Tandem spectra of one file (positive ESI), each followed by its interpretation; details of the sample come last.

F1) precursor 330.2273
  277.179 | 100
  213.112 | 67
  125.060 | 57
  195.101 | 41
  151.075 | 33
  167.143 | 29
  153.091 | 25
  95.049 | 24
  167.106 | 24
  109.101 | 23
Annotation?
Ion C17H32NO5+, likely [M+NH4]+ of C17H28O5; structure open. Retention 177 s.
Annotated peaks: 95.049 = C6H7O+ | 109.101 = C8H13+ | 125.060 = C7H9O2+ | 151.075 = C9H11O2+ | 167.106 = C10H15O2+ | 167.143 = C11H19O+ | 213.112 = C11H17O4+ | 277.179 = C17H25O3+

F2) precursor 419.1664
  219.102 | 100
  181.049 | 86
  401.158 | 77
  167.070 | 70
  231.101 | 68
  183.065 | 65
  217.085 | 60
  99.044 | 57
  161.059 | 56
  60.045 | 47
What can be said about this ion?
Precursor loses H2O to 401.158. Candidate ion formulas, none certain: C17H27N2O10+ 0.69. If right, neutral C17H26N2O10, [M+H]+. Assuming C17H27N2O10+: assigned ions: 401.158 C17H25N2O9+, 231.101 C14H15O3+, 219.102 C13H15O3+, 217.085 C13H13O3+, 183.065 C9H11O4+, 181.049 C9H9O4+, 167.070 C9H11O3+, 161.059 C10H9O2+, 99.044 C5H7O2+, 60.045 C2H6NO+. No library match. Retention 177 s.

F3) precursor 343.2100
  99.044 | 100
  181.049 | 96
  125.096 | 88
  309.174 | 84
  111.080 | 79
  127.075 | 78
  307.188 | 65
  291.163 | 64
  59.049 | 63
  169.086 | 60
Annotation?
Ion C18H31O6+, likely [M+H]+ of C18H30O6; structure open. Retention 177 s.
Annotated peaks: 59.049 = C3H7O+ | 99.044 = C5H7O2+ | 111.080 = C7H11O+ | 127.075 = C7H11O2+ | 169.086 = C9H13O3+ | 181.049 = C9H9O4+ | 307.188 = C18H27O4+

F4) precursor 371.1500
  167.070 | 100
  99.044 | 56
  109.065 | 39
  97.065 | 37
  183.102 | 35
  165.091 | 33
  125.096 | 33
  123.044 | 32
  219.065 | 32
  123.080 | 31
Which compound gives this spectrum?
Ion formula probably C21H23O6+. This scan alone may not settle the call. Retention 178 s.
Structure candidates for C21H24O7 [M+H-H2O]+, most likely first: Simulanol, COc1cc(C2Oc3c(OC)cc(C=CCO)cc3C2CO)cc(OC)c1O: 0.16 | none of these: 0.84
Annotated peaks: 97.065 = C6H9O+ | 99.044 = C5H7O2+ | 109.065 = C7H9O+ | 123.044 = C7H7O2+ | 165.091 = C10H13O2+ | 167.070 = C9H11O3+ | 183.102 = C10H15O3+ | 219.065 = C12H11O4+

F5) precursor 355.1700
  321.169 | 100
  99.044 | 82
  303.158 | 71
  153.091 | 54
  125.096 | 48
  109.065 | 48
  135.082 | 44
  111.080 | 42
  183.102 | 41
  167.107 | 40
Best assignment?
No confident formula. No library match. Retention 178 s.

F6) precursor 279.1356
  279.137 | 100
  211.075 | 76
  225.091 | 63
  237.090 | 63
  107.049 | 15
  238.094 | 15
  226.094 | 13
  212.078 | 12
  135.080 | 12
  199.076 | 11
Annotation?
[M+H]+ of C19H18O2; a weak lead is Oc1ccc2cc1Oc1ccc(cc1)CCC=CC=CC2 or something close to it. Retention 178 s.
Structure candidates for C19H18O2 [M+H]+, most likely first: Oc1ccc2cc1Oc1ccc(cc1)CCC=CC=CC2: 0.41 | Oc1ccc2cc1-c1cc(ccc1O)CCC=CC=CC2: 0.03 | none of these: 0.56
Annotated peaks: 107.049 = C7H7O+ | 199.076 = C13H11O2+ | 211.075 = C14H11O2+ | 225.091 = C15H13O2+ | 237.090 = C16H13O2+ | 279.137 = C19H19O2+ precursor

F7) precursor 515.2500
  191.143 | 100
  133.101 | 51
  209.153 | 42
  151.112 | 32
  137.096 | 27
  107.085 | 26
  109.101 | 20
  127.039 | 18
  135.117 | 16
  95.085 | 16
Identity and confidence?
Ion C25H39O11+, likely [M+H]+ of C25H38O11; structure open. Retention 178 s.
Structure candidates for C25H38O11 [M+H]+, most likely first: CC1=CC(=O)CC(C)(C)C1C=CC(C)OC1OC(CO)C(O)C(OC(=O)CC(C)(O)CC(=O)O)C1O (in silico): 0.11 | CC1=CC(=O)CC(C)(C)C1C=CC(C)OC1OC(COC(=O)CC(C)(O)CC(=O)O)C(O)C(O)C1O (in silico): 0.03 | none of these: 0.86
Annotated peaks: 95.085 = C7H11+ | 107.085 = C8H11+ | 109.101 = C8H13+ | 127.039 = C6H7O3+ | 135.117 = C10H15+ | 137.096 = C9H13O+ | 151.112 = C10H15O+ | 191.143 = C13H19O+ | 209.153 = C13H21O2+

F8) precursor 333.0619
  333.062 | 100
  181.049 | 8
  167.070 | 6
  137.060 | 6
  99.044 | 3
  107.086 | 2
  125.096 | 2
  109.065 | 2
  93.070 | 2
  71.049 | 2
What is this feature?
[M+Na]+ of C12H14N4O4S; a weak lead is Sulfadimethoxine, COc1cc(NS(=O)(=O)c2ccc(N)cc2)nc(OC)n1 or something close to it. This ion alone may not settle the call. Retention 179 s.
Annotated peaks: 71.049 = C4H7O+ | 93.070 = C7H9+ | 99.044 = C5H7O2+ | 107.086 = C8H11+ | 109.065 = C7H9O+ | 137.060 = C8H9O2+ | 167.070 = C9H11O3+ | 333.062 = C12H14N4NaO4S+ precursor

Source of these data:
Source: Homo sapiens
MS platform: Q Exactive
Preparation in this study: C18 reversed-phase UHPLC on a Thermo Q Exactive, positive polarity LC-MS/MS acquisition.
Material: feces
Method: C18 RP-UHPLC, positive mode, Q Exactive
Title: ONR HumanStudy
